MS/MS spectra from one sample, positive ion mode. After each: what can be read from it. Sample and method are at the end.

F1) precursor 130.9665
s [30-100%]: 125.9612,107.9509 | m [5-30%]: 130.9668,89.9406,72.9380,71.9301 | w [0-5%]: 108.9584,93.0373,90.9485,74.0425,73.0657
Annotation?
Likely inorganic or metal-containing ion. Estimated probability 0.80. Elutes at 514 s.

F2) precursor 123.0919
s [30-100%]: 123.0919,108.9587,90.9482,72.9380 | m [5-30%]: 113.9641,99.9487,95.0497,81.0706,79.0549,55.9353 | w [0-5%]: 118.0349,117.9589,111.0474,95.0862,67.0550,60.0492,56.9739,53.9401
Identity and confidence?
Tentative composition C7H11N2+. This spectrum alone may not be enough to confirm it. Some main peaks are unassigned, so the spectrum may be mixed. Elutes at 527 s.

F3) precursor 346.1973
s [30-100%]: 187.1076 [C8H15N2O3+],72.0816 [C4H10N+] | m [5-30%]: 301.9812,215.1024,169.0972 [C8H13N2O2+],142.0866 [C7H12NO2+],132.1022 [C6H14NO2+],127.0864 [C6H11N2O+],88.0398 [C3H6NO2+],86.0970 [C5H12N+] | w [0-5%]: 269.8268,94.0399 [C4H4N3+],75.9111
Best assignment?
Tentatively Asp-Val-Leu, CC(C)CC(NC(=O)C(NC(=O)C(N)CC(=O)O)C(C)C)C(=O)O or a related isomer (C15H27N3O6, [M+H]+). Estimated probability 0.51. Elutes at 488 s.
Chance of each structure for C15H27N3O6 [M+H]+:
  Asp-Val-Leu, CC(C)CC(NC(=O)C(NC(=O)C(N)CC(=O)O)C(C)C)C(=O)O 0.29
  Asp-Val-Ile, CCC(C)C(NC(=O)C(NC(=O)C(N)CC(=O)O)C(C)C)C(=O)O 0.12
  something else 0.59

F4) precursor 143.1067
s [30-100%]: 125.0963 [C8H13O+],97.1017 [C7H13+],83.0862 [C6H11+],55.0552 [C4H7+] | m [5-30%]: 137.9710,128.9508,120.0239,119.9604,107.0862 [C8H11+],97.0082,79.0552 [C6H7+],72.0811,69.0707 [C5H9+],67.0550 [C5H7+],55.9353
Annotation?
Tentatively gamma-Octanolactone, CCCCC1CCC(=O)O1 (C8H14O2, [M+H]+). Class: Lactones. Estimated probability 0.51. Elutes at 522 s.
Chance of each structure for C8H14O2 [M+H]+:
  gamma-Octanolactone, CCCCC1CCC(=O)O1 0.51
  CCCC1CCCC(=O)O1 0.17
  something else 0.32

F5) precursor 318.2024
s [30-100%]: 159.1128 [C7H15N2O2+],72.0816 [C4H10N+] | m [5-30%]: 201.1220,187.1078 [C8H15N2O3+],173.1284 [C8H17N2O2+],114.0916 [C6H12NO+],87.0559 [C3H7N2O+],86.0971 [C5H12N+],60.0453 [C2H6NO+] | w [0-5%]: 318.1998,178.1377,132.1017,128.1075 [C7H14NO+],102.8985,75.9128
What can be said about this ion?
Tentatively Ser-Val-Leu, CC(C)CC(NC(=O)C(NC(=O)C(N)CO)C(C)C)C(=O)O or a related isomer (C14H27N3O5, [M+H]+). Class: Carboxylic acids and derivatives. Estimated probability 0.52. Elutes at 484 s.
Chance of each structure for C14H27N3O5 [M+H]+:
  Ser-Val-Ile, CCC(C)C(NC(=O)C(NC(=O)C(N)CO)C(C)C)C(=O)O 0.20
  Ser-Val-Leu, CC(C)CC(NC(=O)C(NC(=O)C(N)CO)C(C)C)C(=O)O 0.15
  Ser-Leu-Val, CC(C)CC(NC(=O)C(N)CO)C(=O)NC(C(=O)O)C(C)C 0.07
  something else 0.58

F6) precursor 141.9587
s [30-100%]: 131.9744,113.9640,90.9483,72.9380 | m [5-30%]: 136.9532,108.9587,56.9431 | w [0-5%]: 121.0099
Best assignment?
Likely inorganic or metal-containing ion. Estimated probability 0.80. Elutes at 533 s.

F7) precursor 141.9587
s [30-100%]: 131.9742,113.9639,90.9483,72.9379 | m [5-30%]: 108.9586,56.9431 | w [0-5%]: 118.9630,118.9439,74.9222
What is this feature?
Likely inorganic or metal-containing ion. Estimated probability 0.80. Elutes at 499 s.

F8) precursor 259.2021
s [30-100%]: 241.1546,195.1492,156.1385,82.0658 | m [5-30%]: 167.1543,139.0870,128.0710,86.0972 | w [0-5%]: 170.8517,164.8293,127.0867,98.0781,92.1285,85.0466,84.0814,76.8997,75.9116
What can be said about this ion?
Small ions: 156.1385 C9H18NO+, 128.0710 C6H10NO2+, 86.0972 C5H12N+, 82.0658 C5H8N+. No formula scored well. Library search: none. Elutes at 519 s.

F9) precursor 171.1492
s [30-100%]: 171.1491 [C9H19N2O+ precursor],89.0715 [C3H9N2O+],72.0452 [C3H6NO+] | m [5-30%]: 135.1163,107.0870 [C8H11+],97.0649 [C6H9O+],93.0706 [C7H9+],83.0862 [C6H11+],83.0499 [C5H7O+],72.0815 [C4H10N+],69.0707 [C5H9+],55.0552 [C4H7+]
Identity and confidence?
Tentatively 3-Cyclohexyl-1,1-dimethylurea, CN(C)C(=O)NC1CCCCC1 (C9H18N2O, [M+H]+). Estimated probability 0.60. Elutes at 486 s.
Chance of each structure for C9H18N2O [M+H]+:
  3-Cyclohexyl-1,1-dimethylurea, CN(C)C(=O)NC1CCCCC1 0.60
  something else 0.40

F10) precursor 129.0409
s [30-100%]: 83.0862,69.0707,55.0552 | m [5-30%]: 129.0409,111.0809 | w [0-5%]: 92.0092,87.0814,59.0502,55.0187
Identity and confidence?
Composition C3H5N4O2+; not identified further. A better scan would help confirm this. Some main peaks are unassigned, so the spectrum may be mixed. Elutes at 512 s.

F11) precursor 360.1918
s [30-100%]: 229.1183 [C10H17N2O4+],201.1232 [C9H17N2O3+],72.0816 [C4H10N+] | m [5-30%]: 243.1336,213.1232,197.1283 [C10H17N2O2+],132.1019 [C6H14NO2+],102.0554 [C4H8NO2+],86.0971 [C5H12N+],84.0451 [C4H6NO+],70.0660 [C4H8N+] | w [0-5%]: 300.9705,261.1452,120.0810,116.1181,55.0552 [C4H7+]
What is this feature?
Ion C19H26N3O4+, likely [M+H]+ of C19H25N3O4; structure open. A better scan would help confirm this. Estimated probability 0.70. Elutes at 527 s.
Chance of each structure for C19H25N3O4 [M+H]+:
  Pro-Phe-Pro, O=C(NC(Cc1ccccc1)C(=O)N1CCCC1C(=O)O)C1CCCN1 0.20
  Phe-Pro-Pro, NC(Cc1ccccc1)C(=O)N1CCCC1C(=O)N1CCCC1C(=O)O 0.09
  something else 0.71

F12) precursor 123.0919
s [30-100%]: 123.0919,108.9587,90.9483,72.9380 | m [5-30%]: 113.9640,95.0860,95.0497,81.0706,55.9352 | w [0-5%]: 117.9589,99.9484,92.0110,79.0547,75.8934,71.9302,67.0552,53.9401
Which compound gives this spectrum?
Tentative composition C7H11N2+. May be an in-source fragment. Some main peaks are unassigned, so the spectrum may be mixed. Elutes at 504 s.

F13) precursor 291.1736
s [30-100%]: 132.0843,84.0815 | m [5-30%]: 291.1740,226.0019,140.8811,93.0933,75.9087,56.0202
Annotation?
Candidate ion formulas, none certain: C13H27N2O3S+ 0.58. Top candidate: [M+H]+ of C13H26N2O3S. Under C13H27N2O3S+: assigned ions: 132.0843 C6H14NS+, 84.0815 C5H10N+. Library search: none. Elutes at 522 s.

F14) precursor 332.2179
s [30-100%]: 233.1492,201.1233 [C9H17N2O3+],173.1282 [C8H17N2O2+],74.0608 [C3H8NO+],72.0816 [C4H10N+] | m [5-30%]: 332.2175 [C15H30N3O5+ precursor],228.9959,215.1398 [C10H19N2O3+],187.1425,138.0922 [C8H12NO+],132.1023 [C6H14NO2+],128.1071 [C7H14NO+],119.0188,86.0972 [C5H12N+],77.9857,55.0552 [C4H7+] | w [0-5%]: 50.9273
Identity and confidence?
Ion C15H30N3O5+, likely [M+H]+ of C15H29N3O5; structure open. Estimated probability 1.00. Elutes at 517 s.
Chance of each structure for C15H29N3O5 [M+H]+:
  Val-Thr-Leu, CC(C)CC(NC(=O)C(NC(=O)C(N)C(C)C)C(C)O)C(=O)O 0.16
  Val-Thr-Ile, CCC(C)C(NC(=O)C(NC(=O)C(N)C(C)C)C(C)O)C(=O)O 0.06
  something else 0.78

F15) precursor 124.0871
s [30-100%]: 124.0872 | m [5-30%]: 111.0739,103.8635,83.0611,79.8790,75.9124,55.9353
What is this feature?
Tentative composition C6H10N3+. A better scan would help confirm this. Elutes at 497 s.

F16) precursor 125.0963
s [30-100%]: 125.0968 [C8H13O+ precursor],79.0549 [C6H7+],69.0707 [C5H9+],55.9354,55.0552 [C4H7+] | m [5-30%]: 116.9720,107.0862 [C8H11+],97.1016 [C7H13+],97.0655 [C6H9O+],92.0097,88.9691,83.0864 [C6H11+],81.0705 [C6H9+],81.0341 [C5H5O+],67.0552 [C5H7+],55.0189 [C3H3O+],53.0397 [C4H5+] | w [0-5%]: 75.9100
What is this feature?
Composition C8H13O+; not identified further. Estimated probability 0.95. Elutes at 491 s.

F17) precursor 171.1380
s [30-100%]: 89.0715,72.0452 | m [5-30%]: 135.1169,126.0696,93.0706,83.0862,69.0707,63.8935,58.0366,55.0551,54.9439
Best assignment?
Ion C10H19O2+, likely [M+H]+ of C10H18O2; structure open. Elutes at 526 s.

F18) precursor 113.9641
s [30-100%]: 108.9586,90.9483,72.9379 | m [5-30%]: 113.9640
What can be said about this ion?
Probably not a sample metabolite as such: iron adduct ion, FeC2H4NO+. Estimated probability 0.97. Elutes at 493 s.

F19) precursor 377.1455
s [30-100%]: 377.1453 [C17H21N4O6+ precursor],243.0878 | m [5-30%]: 284.6917,216.0765,196.7925,172.0873 [C10H10N3+],133.1151,107.8902,92.0099,70.0660 [C4H8N+],69.0342 [C4H5O+] | w [0-5%]: 104.0786
Which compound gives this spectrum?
[M+H]+ of C17H20N4O6, probably Riboflavin, Cc1cc2nc3c(=O)[nH]c(=O)nc-3n(CC(O)C(O)C(O)CO)c2cc1C. Class: Pteridines and derivatives. Estimated probability 0.75. Elutes at 524 s.
Chance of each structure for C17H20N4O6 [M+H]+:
  Riboflavin, Cc1cc2nc3c(=O)[nH]c(=O)nc-3n(CC(O)C(O)C(O)CO)c2cc1C 0.75
  Cc1cc2nc3[nH]c(=O)n(CC(O)C(O)C(O)CO)c(=O)c3nc2cc1C 0.06
  Cc1cc2nc(-c3nnco3)c(=O)n(CC(O)C(O)C(O)CO)c2cc1C 0.04
  Cc1cccc2c1nc1c(=O)n(C)c(=O)nc-1n2CC(O)C(O)C(O)CO 0.04
  something else 0.11

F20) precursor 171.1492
s [30-100%]: 171.1492 [C9H19N2O+ precursor],89.0716 [C3H9N2O+],72.0452 [C3H6NO+] | m [5-30%]: 153.1281,135.1171,93.0707 [C7H9+],83.0862 [C6H11+],69.0707 [C5H9+],55.0551 [C4H7+] | w [0-5%]: 90.8903
Annotation?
Tentatively 3-Cyclohexyl-1,1-dimethylurea, CN(C)C(=O)NC1CCCCC1 (C9H18N2O, [M+H]+). Estimated probability 0.61. Elutes at 508 s.
Chance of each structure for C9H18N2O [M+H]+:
  3-Cyclohexyl-1,1-dimethylurea, CN(C)C(=O)NC1CCCCC1 0.61
  something else 0.39

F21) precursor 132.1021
s [30-100%]: 86.0971 [C5H12N+] | m [5-30%]: 126.9240,122.0197,90.9039 | w [0-5%]: 121.9660,108.9146,99.0033,96.9495,94.0896,87.9351,75.9122,62.9298
Which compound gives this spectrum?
Tentatively Leucine, CC(C)CC(N)C(=O)O or a related isomer (C6H13NO2, [M+H]+). Class: Carboxylic acids and derivatives. Estimated probability 0.56. Elutes at 533 s.
Chance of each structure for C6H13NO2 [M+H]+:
  Leucine, CC(C)CC(N)C(=O)O 0.56
  Isoleucine, CCC(C)C(N)C(=O)O 0.10
  something else 0.34

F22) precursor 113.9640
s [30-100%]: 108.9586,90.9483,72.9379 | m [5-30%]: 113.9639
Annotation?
Probably not a sample metabolite as such: iron adduct ion, FeC2H4NO+. Estimated probability 0.97. Elutes at 527 s.

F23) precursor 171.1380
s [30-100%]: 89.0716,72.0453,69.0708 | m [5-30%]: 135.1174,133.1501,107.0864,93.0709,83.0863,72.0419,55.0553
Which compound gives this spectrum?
Ion C10H19O2+, likely [M+H]+ of C10H18O2; structure open. Elutes at 488 s.

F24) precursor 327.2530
s [30-100%]: 327.2528 [C19H35O4+ precursor],57.0709 [C4H9+] | m [5-30%]: 292.0404,252.2775,170.8467,127.1119 [C8H15O+],109.1015 [C8H13+],67.0551 [C5H7+],61.9167 | w [0-5%]: 283.6976,247.0808
What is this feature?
Tentative composition C19H35O4+. Elutes at 495 s.

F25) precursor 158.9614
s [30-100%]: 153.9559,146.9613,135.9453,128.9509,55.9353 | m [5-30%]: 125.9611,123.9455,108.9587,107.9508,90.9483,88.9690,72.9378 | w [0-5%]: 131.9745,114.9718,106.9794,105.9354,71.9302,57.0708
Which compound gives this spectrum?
Likely inorganic or metal-containing ion. Estimated probability 0.80. Elutes at 516 s.

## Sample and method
Instrument: Q Exactive
Run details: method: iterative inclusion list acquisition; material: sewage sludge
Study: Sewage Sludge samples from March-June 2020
